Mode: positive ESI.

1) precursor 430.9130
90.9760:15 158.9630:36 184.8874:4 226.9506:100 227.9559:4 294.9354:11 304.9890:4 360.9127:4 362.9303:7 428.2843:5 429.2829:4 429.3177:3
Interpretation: Likely inorganic or metal-containing ion. Estimated probability 0.80. Retention 14.5 min.

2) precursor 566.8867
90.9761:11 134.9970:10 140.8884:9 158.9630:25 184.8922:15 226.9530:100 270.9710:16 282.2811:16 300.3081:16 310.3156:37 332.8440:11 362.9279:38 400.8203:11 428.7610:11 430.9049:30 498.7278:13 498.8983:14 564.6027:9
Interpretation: Likely inorganic or metal-containing ion. A better scan would help confirm this. Estimated probability 0.75. Retention 14.6 min.

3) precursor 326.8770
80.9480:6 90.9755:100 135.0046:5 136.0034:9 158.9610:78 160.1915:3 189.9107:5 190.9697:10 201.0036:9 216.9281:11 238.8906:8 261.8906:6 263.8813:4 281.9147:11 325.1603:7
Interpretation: Reads as salt cluster ion (C2H4O4Cl2F3Na3K+). Estimated probability 0.97. Retention 14.6 min.

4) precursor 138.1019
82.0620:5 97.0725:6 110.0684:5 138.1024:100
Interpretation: Ion formula C7H12N3+; adduct and structure open. Retention 14.6 min.

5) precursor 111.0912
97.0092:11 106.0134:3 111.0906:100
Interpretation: Ion formula probably C6H11N2+. A better scan would help confirm this. Retention 14.6 min.

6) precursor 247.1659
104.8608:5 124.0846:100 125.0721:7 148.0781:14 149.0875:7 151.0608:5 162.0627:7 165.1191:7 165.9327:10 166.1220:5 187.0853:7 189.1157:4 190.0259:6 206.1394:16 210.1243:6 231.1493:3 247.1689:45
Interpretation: Ion formula probably C12H19N6+. A better scan would help confirm this. Some main peaks are unassigned, so the spectrum may be mixed. Retention 14.6 min.

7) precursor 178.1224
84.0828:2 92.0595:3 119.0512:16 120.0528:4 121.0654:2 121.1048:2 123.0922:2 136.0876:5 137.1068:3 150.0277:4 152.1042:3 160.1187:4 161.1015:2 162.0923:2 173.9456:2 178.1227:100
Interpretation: Ion formula C11H16NO+; adduct and structure open. A better scan would help confirm this. Retention 14.6 min.

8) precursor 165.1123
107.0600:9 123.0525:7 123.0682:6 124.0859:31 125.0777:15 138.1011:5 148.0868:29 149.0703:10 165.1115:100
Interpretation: Ion formula probably C8H13N4+. A better scan would help confirm this. Estimated probability 0.77. Retention 14.6 min.
Assigned peaks: 107.0600 = C6H7N2+ | 124.0859 = C6H10N3+ | 138.1011 = C7H12N3+ | 148.0868 = C8H10N3+ | 165.1115 = C8H13N4+ (precursor)

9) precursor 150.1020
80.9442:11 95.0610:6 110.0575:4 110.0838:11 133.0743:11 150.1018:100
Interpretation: Likely formula C8H11N3 ([M+H]+, ion C8H12N3+). Estimated probability 0.92. Retention 14.6 min.
Assigned peaks: 95.0610 = C5H7N2+ | 133.0743 = C8H9N2+ | 150.1018 = C8H12N3+ (precursor)

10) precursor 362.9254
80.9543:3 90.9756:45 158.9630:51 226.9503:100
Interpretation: Likely inorganic or metal-containing ion. Estimated probability 0.80. Retention 14.7 min.

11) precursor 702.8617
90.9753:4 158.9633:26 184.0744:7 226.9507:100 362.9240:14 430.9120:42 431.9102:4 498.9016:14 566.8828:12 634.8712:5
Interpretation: Reads as salt cluster ion (C10H6O16F6Na9+). Estimated probability 0.91. Retention 14.7 min.

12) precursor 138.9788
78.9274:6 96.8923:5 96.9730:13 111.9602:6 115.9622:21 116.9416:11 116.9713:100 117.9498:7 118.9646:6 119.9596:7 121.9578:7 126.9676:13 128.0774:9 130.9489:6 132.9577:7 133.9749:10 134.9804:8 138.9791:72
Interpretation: Likely inorganic or metal-containing ion. Estimated probability 0.80. Retention 14.7 min.

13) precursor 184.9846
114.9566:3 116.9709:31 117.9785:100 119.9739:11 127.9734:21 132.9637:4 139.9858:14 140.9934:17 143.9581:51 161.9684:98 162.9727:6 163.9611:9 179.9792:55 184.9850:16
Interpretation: Likely inorganic or metal-containing ion. Estimated probability 0.80. Retention 14.8 min.

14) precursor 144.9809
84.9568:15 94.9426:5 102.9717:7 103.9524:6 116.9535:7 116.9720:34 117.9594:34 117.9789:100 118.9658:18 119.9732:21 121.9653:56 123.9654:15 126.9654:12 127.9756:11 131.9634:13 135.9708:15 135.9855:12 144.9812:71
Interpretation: Likely inorganic or metal-containing ion. Estimated probability 0.80. Retention 14.8 min.

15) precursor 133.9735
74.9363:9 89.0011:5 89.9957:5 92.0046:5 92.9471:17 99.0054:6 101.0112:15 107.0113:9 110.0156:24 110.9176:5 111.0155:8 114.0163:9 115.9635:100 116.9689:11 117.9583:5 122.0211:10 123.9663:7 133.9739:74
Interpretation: Reads as nickel adduct ion (NiC2H6NO2+). Estimated probability 0.84. Retention 14.8 min.

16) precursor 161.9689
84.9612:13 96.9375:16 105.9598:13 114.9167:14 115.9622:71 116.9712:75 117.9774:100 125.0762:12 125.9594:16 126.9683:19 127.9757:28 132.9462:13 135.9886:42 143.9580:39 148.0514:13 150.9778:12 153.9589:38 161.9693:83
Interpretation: Likely inorganic or metal-containing ion. A better scan would help confirm this. Estimated probability 0.77. Retention 14.8 min.

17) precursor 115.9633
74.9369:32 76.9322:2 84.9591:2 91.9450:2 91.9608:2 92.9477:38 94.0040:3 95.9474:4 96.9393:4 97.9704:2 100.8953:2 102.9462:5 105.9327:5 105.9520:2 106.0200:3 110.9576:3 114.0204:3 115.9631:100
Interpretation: Likely inorganic or metal-containing ion. Estimated probability 0.80. Retention 14.8 min.

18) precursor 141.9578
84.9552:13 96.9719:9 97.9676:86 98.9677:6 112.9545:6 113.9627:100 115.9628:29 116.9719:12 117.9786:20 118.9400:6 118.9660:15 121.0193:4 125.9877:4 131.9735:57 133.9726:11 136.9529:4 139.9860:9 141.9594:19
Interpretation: Likely inorganic or metal-containing ion. Estimated probability 0.80. Retention 14.8 min.

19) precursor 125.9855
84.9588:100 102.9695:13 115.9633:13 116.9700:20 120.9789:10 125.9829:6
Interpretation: Likely inorganic or metal-containing ion. Estimated probability 0.80. Retention 14.8 min.

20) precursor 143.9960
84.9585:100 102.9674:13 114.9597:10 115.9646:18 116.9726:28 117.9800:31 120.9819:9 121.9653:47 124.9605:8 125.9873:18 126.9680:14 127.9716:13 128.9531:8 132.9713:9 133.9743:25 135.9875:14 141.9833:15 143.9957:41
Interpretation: Likely inorganic or metal-containing ion. Estimated probability 0.80. Retention 14.8 min.

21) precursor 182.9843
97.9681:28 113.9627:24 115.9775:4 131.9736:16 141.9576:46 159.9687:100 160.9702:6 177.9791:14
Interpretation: Likely inorganic or metal-containing ion. Estimated probability 0.80. Retention 14.8 min.

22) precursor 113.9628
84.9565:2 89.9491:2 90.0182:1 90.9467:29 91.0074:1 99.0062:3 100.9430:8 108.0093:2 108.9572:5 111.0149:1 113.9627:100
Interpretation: Likely inorganic or metal-containing ion. Estimated probability 0.80. Retention 14.8 min.

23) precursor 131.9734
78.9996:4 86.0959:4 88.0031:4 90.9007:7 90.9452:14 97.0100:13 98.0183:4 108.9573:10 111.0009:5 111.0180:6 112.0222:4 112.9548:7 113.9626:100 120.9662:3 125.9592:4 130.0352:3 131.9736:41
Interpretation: Likely inorganic or metal-containing ion. Estimated probability 0.80. Retention 14.9 min.

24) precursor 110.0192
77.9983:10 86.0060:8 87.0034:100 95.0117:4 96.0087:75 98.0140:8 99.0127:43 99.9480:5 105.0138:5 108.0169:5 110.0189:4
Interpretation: Reads as magnesium adduct ion (MgC2H7O2Na+). Estimated probability 0.81. Retention 14.9 min.

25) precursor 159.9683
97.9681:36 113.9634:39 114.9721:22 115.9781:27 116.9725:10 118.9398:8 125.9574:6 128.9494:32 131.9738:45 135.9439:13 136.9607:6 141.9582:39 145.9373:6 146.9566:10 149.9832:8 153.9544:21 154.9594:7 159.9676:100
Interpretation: Likely inorganic or metal-containing ion. Estimated probability 0.80. Retention 14.9 min.

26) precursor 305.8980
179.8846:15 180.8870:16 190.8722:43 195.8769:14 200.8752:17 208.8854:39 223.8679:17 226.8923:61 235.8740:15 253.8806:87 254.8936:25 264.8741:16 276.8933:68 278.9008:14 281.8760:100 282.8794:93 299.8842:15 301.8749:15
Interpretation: Likely inorganic or metal-containing ion. A better scan would help confirm this. Estimated probability 0.76. Retention 14.9 min.

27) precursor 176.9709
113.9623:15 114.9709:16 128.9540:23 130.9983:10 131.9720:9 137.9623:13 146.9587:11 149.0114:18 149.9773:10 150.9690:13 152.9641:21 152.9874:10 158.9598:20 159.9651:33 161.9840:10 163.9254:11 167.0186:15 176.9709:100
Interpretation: Ion formula probably CH7O6P2+. Retention 14.9 min.

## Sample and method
Species: Mus musculus
Instrument: maXis
Health: autism spectrum disorder model
Data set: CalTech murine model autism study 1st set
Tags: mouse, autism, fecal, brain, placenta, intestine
